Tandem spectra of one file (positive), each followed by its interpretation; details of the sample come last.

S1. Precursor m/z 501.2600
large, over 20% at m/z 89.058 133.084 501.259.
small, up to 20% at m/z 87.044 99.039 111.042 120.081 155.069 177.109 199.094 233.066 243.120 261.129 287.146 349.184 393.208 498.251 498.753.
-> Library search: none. No formula scored well. Low-mass fragments fit 89.058 C4H9O2+, 87.044 C4H7O2+. Often a marker: 89.058 (polyethylene glycol unit); isomers are possible. RT = 3.6 min

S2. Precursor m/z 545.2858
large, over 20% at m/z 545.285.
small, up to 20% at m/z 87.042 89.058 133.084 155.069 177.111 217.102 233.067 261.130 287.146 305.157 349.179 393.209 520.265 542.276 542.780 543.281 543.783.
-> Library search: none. No formula scored well. Low-mass fragments fit 89.058 C4H9O2+, 87.042 C4H7O2+. Often a marker: 89.058 (polyethylene glycol unit); isomers are possible. RT = 3.7 min

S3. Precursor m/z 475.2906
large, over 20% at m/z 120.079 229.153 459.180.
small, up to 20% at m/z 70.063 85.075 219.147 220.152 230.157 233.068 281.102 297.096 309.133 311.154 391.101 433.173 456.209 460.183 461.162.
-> Best ion formula, uncertain: C25H39N4O5+. Estimated probability 0.59. RT = 3.7 min.
Fragment ions: 70.063 C4H8N+ | 85.075 C4H9N2+ | 120.079 C8H10N+ | 219.147 C13H19N2O+ | 229.153 C11H21N2O3+ | 233.068 C15H9N2O+ | 311.154 C15H23N2O5+ loss of C10H16N2
Chance of each structure for C25H38N4O5 [M+H]+: CCC(C)C(NC(=O)C1CCCN1C(=O)C(NC(=O)C(N)Cc1ccccc1)C(C)C)C(=O)O (in silico): 6% | CCC(C)C(NC(=O)C1CCCN1C(=O)C(Cc1ccccc1)NC(=O)C(N)C(C)C)C(=O)O (in silico): 4% | CC(C)CC(NC(=O)C1CCCN1C(=O)C(NC(=O)C(N)Cc1ccccc1)C(C)C)C(=O)O (in silico): 3% | something else: 87%

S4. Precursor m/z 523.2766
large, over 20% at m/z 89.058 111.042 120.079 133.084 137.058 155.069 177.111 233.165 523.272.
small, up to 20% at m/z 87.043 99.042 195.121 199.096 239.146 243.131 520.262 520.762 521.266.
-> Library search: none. No formula scored well. Low-mass fragments fit 89.058 C4H9O2+, 87.043 C4H7O2+. Often a marker: 89.058 (polyethylene glycol unit); isomers are possible. RT = 3.7 min

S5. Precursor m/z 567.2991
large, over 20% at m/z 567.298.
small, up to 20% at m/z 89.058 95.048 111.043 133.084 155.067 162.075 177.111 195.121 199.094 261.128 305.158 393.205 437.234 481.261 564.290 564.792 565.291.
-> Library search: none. No formula scored well. Low-mass fragments fit 89.058 C4H9O2+. Often a marker: 89.058 (polyethylene glycol unit); isomers are possible. RT = 3.7 min

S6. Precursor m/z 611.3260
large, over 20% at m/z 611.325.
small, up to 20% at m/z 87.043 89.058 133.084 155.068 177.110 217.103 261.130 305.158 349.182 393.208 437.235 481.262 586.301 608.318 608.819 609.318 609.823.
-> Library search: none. No formula scored well. Low-mass fragments fit 89.058 C4H9O2+, 87.043 C4H7O2+. Often a marker: 89.058 (polyethylene glycol unit); isomers are possible. RT = 3.8 min

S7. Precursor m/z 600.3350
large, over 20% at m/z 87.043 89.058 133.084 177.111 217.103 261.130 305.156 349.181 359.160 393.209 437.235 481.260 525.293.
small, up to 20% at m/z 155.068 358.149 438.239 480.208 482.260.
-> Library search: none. No formula scored well. Low-mass fragments fit 89.058 C4H9O2+, 87.043 C4H7O2+. Often a marker: 89.058 (polyethylene glycol unit); isomers are possible. RT = 3.8 min

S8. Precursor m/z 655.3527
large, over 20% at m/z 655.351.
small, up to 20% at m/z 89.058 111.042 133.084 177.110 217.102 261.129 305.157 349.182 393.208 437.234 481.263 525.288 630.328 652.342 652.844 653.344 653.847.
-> Best ion formula, uncertain: C30H55O15+. This scan alone may not settle the call. RT = 3.9 min

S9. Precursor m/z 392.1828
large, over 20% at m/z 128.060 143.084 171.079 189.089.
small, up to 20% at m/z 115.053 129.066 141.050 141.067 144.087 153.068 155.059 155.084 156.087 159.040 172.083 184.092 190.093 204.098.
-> Best ion formula, uncertain: C22H25F3NO2+. Estimated probability 0.59. RT = 3.9 min.
Fragment ions: 159.040 C8H6F3+ | 189.089 C12H13O2+

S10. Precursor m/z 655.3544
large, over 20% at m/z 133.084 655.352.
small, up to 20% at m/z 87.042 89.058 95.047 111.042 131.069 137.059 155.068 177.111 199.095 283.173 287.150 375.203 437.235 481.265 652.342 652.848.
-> Best ion formula, uncertain: C30H55O15+. Estimated probability 0.78. RT = 3.9 min.
Fragment ions: 87.042 C4H7O2+ | 89.058 C4H9O2+ | 95.047 C6H7O+ | 111.042 C6H7O2+ | 131.069 C6H11O3+ | 133.084 C6H13O3+ | 137.059 C8H9O2+ | 155.068 C8H11O3+ | 177.111 C8H17O4+ | 199.095 C10H15O4+ | 283.173 C12H27O7+ | 437.235 C20H37O10+ | 481.265 C22H41O11+ loss of C8H14O4 | 655.352 precursor

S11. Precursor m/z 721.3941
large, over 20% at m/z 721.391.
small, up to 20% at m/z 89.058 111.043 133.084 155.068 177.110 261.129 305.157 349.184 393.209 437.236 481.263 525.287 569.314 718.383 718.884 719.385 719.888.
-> Best ion formula, uncertain: C43H53N4O6+. This scan alone may not settle the call. RT = 4.0 min

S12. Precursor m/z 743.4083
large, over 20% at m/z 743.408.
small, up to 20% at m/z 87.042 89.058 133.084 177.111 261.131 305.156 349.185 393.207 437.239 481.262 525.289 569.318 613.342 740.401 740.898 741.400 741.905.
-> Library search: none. No formula scored well. Low-mass fragments fit 89.058 C4H9O2+, 87.042 C4H7O2+. Often a marker: 89.058 (polyethylene glycol unit); isomers are possible. RT = 4.0 min

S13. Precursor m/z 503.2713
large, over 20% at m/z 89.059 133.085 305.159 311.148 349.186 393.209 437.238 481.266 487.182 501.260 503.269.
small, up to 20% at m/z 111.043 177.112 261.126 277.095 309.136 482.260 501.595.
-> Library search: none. No formula scored well. Low-mass fragments fit 89.059 C4H9O2+. Often a marker: 89.059 (polyethylene glycol unit); isomers are possible. RT = 4.0 min

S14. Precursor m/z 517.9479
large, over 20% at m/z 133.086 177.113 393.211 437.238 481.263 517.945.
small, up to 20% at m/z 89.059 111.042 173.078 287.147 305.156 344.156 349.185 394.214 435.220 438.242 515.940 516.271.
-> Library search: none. No formula scored well. Low-mass fragments fit 89.059 C4H9O2+. Often a marker: 89.059 (polyethylene glycol unit); isomers are possible. RT = 4.1 min

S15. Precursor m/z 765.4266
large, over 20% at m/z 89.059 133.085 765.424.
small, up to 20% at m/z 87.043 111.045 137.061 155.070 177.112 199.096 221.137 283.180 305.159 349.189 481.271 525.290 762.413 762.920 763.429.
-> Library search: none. No formula scored well. Low-mass fragments fit 111.045 C6H7O2+, 89.059 C4H9O2+, 87.043 C4H7O2+. Often a marker: 89.059 (polyethylene glycol unit); isomers are possible. RT = 4.1 min

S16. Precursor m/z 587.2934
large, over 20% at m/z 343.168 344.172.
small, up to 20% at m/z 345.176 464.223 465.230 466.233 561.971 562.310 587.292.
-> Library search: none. Formula candidates: C34H44NaO7+ (91% of fragment height). RT = 4.1 min

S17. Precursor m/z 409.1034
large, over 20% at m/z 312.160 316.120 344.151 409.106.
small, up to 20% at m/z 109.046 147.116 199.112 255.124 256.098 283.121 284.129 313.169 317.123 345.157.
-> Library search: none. Formula candidates: C21H26ClO2S2+ (90% of fragment height); C22H21N2O2S2+ (95% of fragment height). RT = 4.1 min

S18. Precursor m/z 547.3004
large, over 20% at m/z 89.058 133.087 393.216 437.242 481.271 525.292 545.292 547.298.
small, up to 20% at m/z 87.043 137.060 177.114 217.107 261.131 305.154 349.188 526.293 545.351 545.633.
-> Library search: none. No formula scored well. Low-mass fragments fit 89.058 C4H9O2+, 87.043 C4H7O2+. Often a marker: 89.058 (polyethylene glycol unit); isomers are possible. RT = 4.1 min

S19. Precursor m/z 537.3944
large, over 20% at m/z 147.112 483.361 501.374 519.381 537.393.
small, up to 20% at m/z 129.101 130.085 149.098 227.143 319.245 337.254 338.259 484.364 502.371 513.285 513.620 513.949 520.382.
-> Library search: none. No formula scored well. Mass differences fit H2O to 519.381, 2 H2O to 501.374, 3 H2O to 483.361. RT = 4.3 min

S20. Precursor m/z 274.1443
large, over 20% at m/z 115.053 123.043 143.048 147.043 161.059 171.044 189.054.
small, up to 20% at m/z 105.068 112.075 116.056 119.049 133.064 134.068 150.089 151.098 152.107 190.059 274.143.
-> [M+H]+ of C16H19NO3; best candidate, uncertain: O=C(C=CC=Cc1ccc(O)c(O)c1)N1CCCCC1. Estimated probability 0.65. RT = 4.3 min.
Fragment ions: 105.068 C8H9+ loss of C8H11NO3 | 112.075 C6H10NO+ loss of C10H10O2 | 115.053 C9H7+ loss of C7H13NO3 | 123.043 C7H7O2+ loss of C9H13NO | 133.064 C9H9O+ loss of C7H11NO2 | 143.048 C10H7O+ loss of C6H13NO2 | 147.043 C9H7O2+ loss of C7H13NO | 161.059 C10H9O2+ loss of C6H11NO | 171.044 C11H7O2+ loss of C5H13NO | 189.054 C11H9O3+ loss of C5H11N | 274.143 precursor
Chance of each structure for C16H19NO3 [M+H]+: O=C(C=CC=Cc1ccc(O)c(O)c1)N1CCCCC1: 65% | O=C(C=CC=Cc1cccc(O)c1O)N1CCCCC1 (in silico): 3% | something else: 32%

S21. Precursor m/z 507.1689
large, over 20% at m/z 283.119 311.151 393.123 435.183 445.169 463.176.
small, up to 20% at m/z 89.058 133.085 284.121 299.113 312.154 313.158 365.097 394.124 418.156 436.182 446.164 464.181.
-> Ion C21H27N6O7S+, likely [M+H]+ of C21H26N6O7S; structure open. Likely class: Carboxylic acids and derivatives. Estimated probability 0.87. RT = 4.3 min.
Fragment ions: 89.058 C4H9O2+ | 133.085 C6H13O3+ | 365.097 C14H17N6O4S+ loss of C7H10O3 | 418.156 C20H24N3O7+ loss of CH3N3S | 435.183 C20H27N4O7+ loss of CN2S | 436.182 C19H26N5O7+ loss of C2HNS | 445.169 C21H25N4O7+ loss of H2N2S | 446.164 C20H24N5O7+ loss of CH3NS | 463.176 C20H27N6O5S+ loss of CO2
Chance of each structure for C21H26N6O7S [M+H]+: CCCc1nn(C)c2c(=O)[nH]c(-c3cc(S(=O)(=O)NCCNC(=O)C(=O)O)ccc3OCC)nc12 (in silico): 15% | CCCc1nc(C)c2c(=O)[nH]c(-c3cc(S(=O)(=O)NCCNC(=O)C(=O)O)ccc3OCC)nn12: 4% | something else: 81%

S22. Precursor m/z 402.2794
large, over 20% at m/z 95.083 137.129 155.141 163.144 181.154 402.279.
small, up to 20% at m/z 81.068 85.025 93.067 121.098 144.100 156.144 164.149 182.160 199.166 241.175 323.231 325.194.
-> Best ion formula, uncertain: C21H40NO6+. This scan alone may not settle the call. Estimated probability 0.72. RT = 4.5 min.
Fragment ions: 81.068 C6H9+ | 93.067 C7H9+ | 137.129 C10H17+ | 144.100 C7H14NO2+ | 155.141 C10H19O+ | 199.166 C12H23O2+ | 241.175 C14H25O3+ loss of C7H15NO3 | 325.194 C18H29O5+ loss of C3H11NO | 402.279 precursor

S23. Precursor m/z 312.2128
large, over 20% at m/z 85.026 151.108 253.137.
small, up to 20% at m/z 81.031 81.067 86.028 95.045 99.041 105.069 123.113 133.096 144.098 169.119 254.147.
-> Likely the lipid CAR 10:2 (C17H29NO4, [M+H]+). Estimated probability 0.75. RT = 4.6 min.
Fragment ions: 81.031 C5H5O+ | 85.026 C4H5O2+ | 144.098 C7H14NO2+ loss of C10H16O2 | 151.108 C10H15O+ loss of C7H15NO3 | 169.119 C10H17O2+ loss of C7H13NO2

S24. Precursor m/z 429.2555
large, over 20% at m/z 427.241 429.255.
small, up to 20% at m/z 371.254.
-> Ion formula C24H38NaO5+; adduct and structure open. This scan alone may not settle the call. RT = 4.6 min

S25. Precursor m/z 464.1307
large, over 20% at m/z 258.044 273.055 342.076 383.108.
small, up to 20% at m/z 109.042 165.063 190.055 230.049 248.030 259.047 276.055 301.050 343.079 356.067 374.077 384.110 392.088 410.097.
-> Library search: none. Formula candidates: C17H26N3O10S+ (100% of fragment height). RT = 4.6 min

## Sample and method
Organism or sample type: Homo sapiens
Instrument: maXis
Preparation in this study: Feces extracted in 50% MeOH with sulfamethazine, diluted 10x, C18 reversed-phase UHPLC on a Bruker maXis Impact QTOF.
Sample metadata: extract: 50% methanol; treatment: no buffer; clinical group: HIV infection with opioid and methamphetamine addiction; material: feces; method: C18 RP-UHPLC, Bruker maXis Impact
Data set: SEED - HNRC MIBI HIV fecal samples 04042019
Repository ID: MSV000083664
